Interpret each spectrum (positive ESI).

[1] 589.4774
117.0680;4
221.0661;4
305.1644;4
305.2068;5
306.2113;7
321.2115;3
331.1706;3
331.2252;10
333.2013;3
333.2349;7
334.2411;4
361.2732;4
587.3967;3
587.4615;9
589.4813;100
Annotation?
Composition C35H66NaO5+; not identified further. A better scan would help confirm this. Retention time: 587 s.

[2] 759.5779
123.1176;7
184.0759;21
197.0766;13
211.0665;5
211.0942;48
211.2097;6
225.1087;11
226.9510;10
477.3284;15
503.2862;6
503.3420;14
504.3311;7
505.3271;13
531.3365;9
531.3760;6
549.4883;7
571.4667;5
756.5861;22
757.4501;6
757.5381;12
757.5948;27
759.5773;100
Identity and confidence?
Best ion formula, uncertain: C42H81NO8P+. What was isolated is the M+1 isotope of that ion. Retention time: 640 s.

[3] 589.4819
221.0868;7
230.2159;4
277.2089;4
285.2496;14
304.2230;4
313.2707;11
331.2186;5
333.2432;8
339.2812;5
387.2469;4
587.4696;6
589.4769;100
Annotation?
Best ion formula, uncertain: C35H66NaO5+. A better scan would help confirm this. Retention time: 594 s.

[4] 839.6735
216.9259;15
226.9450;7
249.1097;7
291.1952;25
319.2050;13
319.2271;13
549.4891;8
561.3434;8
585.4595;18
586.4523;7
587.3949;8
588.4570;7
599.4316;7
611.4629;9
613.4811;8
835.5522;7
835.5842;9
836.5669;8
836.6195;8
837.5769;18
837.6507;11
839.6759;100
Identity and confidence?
Tentatively the lipid SM 42:1;O2 (C47H95N2O6P, [M+Na]+). What was isolated is the M+2 isotope of that ion. Confidence 0.55. Retention time: 578 s.

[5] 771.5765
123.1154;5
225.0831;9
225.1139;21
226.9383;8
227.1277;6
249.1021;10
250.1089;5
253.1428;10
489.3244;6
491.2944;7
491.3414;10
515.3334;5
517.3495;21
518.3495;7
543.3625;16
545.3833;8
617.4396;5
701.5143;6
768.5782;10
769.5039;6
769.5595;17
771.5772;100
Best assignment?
Best ion formula, uncertain: C43H81NO8P+. Retention time: 622 s.

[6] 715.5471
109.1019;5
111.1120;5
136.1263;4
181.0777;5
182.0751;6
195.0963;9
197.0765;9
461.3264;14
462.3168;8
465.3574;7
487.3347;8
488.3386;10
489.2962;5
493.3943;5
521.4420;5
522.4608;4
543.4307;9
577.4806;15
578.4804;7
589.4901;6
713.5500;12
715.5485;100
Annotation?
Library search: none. No confident formula. By mass alone: 109.1019 C8H13+. Retention time: 607 s.

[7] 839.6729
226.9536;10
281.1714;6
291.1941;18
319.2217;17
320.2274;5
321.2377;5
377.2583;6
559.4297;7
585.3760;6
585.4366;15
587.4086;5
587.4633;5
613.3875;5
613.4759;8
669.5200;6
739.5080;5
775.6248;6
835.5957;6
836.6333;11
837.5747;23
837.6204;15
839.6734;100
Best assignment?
Best ion formula, uncertain: C47H95N2NaO6P+. What was isolated is the M+2 isotope of that ion. Retention time: 581 s.

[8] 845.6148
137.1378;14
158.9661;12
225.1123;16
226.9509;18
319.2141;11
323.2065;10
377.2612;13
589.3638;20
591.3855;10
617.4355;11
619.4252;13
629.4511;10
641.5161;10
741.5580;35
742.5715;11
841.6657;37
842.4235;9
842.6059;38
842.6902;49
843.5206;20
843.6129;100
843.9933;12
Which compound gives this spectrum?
Best ion formula, uncertain: C48H86NaO10+. Another ion of the same compound would help confirm this. Some main peaks are unassigned, so the spectrum may be mixed. Retention time: 595 s.

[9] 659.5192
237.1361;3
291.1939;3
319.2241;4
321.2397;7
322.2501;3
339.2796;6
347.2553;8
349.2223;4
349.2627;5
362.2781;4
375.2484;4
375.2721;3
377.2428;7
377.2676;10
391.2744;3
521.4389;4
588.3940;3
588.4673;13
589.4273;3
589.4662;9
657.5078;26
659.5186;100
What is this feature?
Best ion formula, uncertain: C39H72NaO6+. A better scan would help confirm this. Retention time: 576 s.

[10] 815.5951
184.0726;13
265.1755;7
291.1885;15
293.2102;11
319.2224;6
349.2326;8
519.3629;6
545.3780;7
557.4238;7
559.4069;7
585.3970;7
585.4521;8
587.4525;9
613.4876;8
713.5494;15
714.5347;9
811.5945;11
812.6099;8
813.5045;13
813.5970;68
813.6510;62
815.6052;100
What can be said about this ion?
Best ion formula, uncertain: C48H84N2O6P+. A better scan would help confirm this. Retention time: 581 s.

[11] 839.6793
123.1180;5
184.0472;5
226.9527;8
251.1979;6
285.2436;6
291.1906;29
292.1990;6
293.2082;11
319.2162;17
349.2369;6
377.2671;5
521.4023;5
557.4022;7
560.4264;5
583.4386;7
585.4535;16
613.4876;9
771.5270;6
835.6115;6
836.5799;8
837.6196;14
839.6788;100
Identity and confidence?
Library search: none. No confident formula. By mass alone: 123.1180 C9H15+. Retention time: 583 s.

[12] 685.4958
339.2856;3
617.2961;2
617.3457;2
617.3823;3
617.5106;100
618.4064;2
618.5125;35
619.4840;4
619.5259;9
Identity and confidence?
Likely inorganic or metal-containing ion. A better scan would help confirm this. Confidence 0.71. Retention time: 622 s.

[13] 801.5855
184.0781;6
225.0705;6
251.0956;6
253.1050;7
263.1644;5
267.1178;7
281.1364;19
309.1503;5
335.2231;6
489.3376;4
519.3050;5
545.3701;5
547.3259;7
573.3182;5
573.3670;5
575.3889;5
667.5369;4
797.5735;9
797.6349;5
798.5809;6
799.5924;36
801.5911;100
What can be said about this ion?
Best ion formula, uncertain: C44H83NO9P+. What was isolated is the M+1 isotope of that ion. Retention time: 598 s.

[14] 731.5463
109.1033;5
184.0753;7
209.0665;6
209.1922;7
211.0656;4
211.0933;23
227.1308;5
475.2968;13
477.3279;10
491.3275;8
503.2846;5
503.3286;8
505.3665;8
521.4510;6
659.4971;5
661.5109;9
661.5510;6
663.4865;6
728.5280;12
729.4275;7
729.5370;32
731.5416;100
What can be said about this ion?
Best ion formula, uncertain: C40H77NO8P+. What was isolated is the M+1 isotope of that ion. Retention time: 582 s.

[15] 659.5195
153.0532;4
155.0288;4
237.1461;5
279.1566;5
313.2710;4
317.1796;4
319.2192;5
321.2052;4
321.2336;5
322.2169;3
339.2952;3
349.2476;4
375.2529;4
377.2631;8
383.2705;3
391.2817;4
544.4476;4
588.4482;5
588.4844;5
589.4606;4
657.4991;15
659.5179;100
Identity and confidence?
Best ion formula, uncertain: C39H72NaO6+. A better scan would help confirm this. Confidence 0.74. Retention time: 577 s.
Peak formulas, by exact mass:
  313.2710 C19H37O3+
  375.2529 C21H36NaO4+
  377.2631 C21H38NaO4+
  659.5179 C39H72NaO6+ (precursor)

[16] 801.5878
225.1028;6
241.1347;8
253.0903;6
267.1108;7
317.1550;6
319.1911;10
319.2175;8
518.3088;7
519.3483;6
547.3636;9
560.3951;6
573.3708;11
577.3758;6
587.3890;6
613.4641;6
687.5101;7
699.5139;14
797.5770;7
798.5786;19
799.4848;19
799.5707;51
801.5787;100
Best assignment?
Best ion formula, uncertain: C44H83NO9P+. What was isolated is the M+1 isotope of that ion. Retention time: 570 s.

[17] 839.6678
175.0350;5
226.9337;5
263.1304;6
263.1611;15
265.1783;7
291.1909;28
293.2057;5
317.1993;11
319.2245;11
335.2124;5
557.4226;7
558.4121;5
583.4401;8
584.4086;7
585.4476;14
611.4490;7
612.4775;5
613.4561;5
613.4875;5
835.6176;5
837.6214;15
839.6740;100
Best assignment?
Best ion formula, uncertain: C46H92N2NaO9+. Another ion of the same compound would help confirm this. Confidence 0.62. Retention time: 614 s.
Peak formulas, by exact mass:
  335.2124 C22H27N2O+
  584.4086 C30H59NNaO8+
  611.4490 C33H64NaO8+
  839.6740 C46H92N2NaO9+ (precursor)

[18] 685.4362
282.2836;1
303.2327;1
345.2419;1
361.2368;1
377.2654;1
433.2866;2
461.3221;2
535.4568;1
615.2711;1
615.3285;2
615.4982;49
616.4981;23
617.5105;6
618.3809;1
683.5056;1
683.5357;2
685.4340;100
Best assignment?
Composition C42H63NaO4P+; not identified further. Another ion of the same compound would help confirm this. Retention time: 597 s.

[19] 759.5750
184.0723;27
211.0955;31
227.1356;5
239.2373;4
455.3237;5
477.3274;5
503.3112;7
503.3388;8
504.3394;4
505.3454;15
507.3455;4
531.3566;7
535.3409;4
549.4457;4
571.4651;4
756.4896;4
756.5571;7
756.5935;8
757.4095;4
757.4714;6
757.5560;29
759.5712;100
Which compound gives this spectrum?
Probably PC 34:2, C42H80NO8P, as [M+H]+. What was isolated is the M+1 isotope of that ion. Confidence 0.71. Retention time: 609 s.

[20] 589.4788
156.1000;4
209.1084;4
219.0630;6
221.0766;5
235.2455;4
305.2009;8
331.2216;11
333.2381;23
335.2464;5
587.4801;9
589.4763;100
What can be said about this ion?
Ion C35H66NaO5+, likely [M+Na]+ of C35H66O5; structure open. A better scan would help confirm this. Confidence 0.87. Retention time: 586 s.
Peak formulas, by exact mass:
  221.0766 C10H14NaO4+
  331.2216 C19H32NaO3+
  333.2381 C19H34NaO3+
  589.4763 C35H66NaO5+ (precursor)

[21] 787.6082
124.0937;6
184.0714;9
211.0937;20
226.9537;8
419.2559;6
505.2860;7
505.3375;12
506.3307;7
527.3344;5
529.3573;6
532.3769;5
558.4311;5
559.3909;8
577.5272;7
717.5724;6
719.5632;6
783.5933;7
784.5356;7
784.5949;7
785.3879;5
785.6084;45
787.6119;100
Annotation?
Best ion formula, uncertain: C44H85NO8P+. What was isolated is the M+1 isotope of that ion. Retention time: 645 s.

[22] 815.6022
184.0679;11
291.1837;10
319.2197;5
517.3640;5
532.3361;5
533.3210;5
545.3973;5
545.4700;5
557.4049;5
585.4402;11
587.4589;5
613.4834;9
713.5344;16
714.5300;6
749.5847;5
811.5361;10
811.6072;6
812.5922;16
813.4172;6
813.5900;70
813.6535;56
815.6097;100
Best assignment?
Best ion formula, uncertain: C48H84N2O6P+. A better scan would help confirm this. Retention time: 579 s.

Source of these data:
Source given for the study: animalia
MS platform: maXis
Preparation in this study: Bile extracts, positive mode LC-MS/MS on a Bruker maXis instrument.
Method: positive mode LC-MS/MS, maXis
Material: bile
Dataset: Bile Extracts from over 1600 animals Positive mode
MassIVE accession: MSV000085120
